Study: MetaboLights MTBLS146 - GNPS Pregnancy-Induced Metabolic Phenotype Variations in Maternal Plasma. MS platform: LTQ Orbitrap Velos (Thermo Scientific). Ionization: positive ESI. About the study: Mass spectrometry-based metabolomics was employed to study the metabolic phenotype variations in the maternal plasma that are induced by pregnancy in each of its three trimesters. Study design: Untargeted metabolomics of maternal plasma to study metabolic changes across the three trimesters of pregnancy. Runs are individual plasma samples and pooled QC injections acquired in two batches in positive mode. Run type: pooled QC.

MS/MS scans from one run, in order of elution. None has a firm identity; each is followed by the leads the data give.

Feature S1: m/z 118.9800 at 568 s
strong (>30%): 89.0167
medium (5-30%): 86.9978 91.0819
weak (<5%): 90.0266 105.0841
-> Likely inorganic or metal-containing ion. This scan alone may not settle the call.

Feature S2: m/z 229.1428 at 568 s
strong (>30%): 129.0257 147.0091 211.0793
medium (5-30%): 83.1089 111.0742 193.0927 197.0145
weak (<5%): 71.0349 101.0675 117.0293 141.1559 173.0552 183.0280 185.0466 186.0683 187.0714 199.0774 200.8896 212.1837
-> Best ion formula, uncertain: C12H21O4+. This scan alone may not settle the call. Much of the strong signal is not assigned to this ion.

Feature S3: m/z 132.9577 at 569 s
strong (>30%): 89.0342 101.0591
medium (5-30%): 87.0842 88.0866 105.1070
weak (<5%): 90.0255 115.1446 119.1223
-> Likely inorganic or metal-containing ion. This scan alone may not settle the call.

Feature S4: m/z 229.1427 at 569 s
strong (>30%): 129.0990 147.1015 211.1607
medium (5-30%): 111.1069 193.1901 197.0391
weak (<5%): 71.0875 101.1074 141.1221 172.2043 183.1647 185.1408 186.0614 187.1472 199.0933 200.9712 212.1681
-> Best ion formula, uncertain: C12H21O4+. This scan alone may not settle the call. Much of the strong signal is not assigned to this ion.

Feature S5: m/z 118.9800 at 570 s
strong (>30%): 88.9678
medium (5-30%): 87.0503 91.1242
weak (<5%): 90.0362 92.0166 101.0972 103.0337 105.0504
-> Likely inorganic or metal-containing ion. This scan alone may not settle the call.

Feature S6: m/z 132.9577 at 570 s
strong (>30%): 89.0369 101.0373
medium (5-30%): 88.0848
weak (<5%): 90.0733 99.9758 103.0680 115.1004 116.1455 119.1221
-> Likely inorganic or metal-containing ion. This scan alone may not settle the call.

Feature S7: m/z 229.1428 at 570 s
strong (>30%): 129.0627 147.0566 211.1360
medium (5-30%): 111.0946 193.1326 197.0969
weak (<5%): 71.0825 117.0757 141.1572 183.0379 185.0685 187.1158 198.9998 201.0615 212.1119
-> Best ion formula, uncertain: C12H21O4+. This scan alone may not settle the call.

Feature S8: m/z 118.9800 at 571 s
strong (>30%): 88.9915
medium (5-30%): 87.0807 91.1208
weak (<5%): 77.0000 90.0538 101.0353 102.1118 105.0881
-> Likely inorganic or metal-containing ion. This scan alone may not settle the call.

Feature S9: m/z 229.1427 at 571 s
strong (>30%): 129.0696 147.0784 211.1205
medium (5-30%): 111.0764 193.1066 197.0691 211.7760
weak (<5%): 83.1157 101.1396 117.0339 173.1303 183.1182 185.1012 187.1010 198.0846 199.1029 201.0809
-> Best ion formula, uncertain: C12H21O4+. This scan alone may not settle the call. Much of the strong signal is not assigned to this ion.

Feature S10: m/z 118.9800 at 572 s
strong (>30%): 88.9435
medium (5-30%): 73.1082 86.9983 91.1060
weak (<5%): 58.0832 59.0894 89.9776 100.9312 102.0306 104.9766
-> Likely inorganic or metal-containing ion. This scan alone may not settle the call.

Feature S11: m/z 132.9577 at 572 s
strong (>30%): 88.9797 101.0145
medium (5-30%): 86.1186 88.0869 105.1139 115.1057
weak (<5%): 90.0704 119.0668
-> Likely inorganic or metal-containing ion. This scan alone may not settle the call.

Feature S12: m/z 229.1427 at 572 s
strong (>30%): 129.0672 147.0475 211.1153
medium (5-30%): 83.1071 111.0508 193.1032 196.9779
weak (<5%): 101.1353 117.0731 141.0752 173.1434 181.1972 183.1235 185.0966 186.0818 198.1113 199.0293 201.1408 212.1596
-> Best ion formula, uncertain: C12H21O4+. This scan alone may not settle the call. Much of the strong signal is not assigned to this ion.

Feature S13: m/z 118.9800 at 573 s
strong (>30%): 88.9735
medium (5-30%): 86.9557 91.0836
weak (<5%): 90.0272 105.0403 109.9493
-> Likely inorganic or metal-containing ion. This scan alone may not settle the call.

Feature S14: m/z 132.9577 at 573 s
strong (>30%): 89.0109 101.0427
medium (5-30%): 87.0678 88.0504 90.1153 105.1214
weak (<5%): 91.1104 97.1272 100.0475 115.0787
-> Likely inorganic or metal-containing ion. This scan alone may not settle the call.

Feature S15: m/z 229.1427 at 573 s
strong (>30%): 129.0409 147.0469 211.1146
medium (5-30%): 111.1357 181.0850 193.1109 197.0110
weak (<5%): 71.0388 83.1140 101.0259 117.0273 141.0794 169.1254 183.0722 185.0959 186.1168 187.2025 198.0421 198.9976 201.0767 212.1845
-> Best ion formula, uncertain: C12H21O4+. This scan alone may not settle the call. Much of the strong signal is not assigned to this ion.

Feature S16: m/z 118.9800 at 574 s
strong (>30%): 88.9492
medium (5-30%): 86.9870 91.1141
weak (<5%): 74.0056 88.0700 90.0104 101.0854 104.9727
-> Likely inorganic or metal-containing ion. This scan alone may not settle the call.

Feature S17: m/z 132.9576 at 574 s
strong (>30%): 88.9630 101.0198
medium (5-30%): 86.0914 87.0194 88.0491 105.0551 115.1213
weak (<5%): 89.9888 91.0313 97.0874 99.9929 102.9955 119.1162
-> Likely inorganic or metal-containing ion. This scan alone may not settle the call.

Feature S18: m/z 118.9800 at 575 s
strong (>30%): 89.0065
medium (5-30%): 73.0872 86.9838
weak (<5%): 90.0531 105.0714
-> Likely inorganic or metal-containing ion. This scan alone may not settle the call.

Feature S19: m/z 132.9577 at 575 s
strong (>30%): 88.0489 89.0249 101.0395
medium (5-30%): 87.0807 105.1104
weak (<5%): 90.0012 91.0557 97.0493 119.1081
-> Likely inorganic or metal-containing ion. This scan alone may not settle the call.
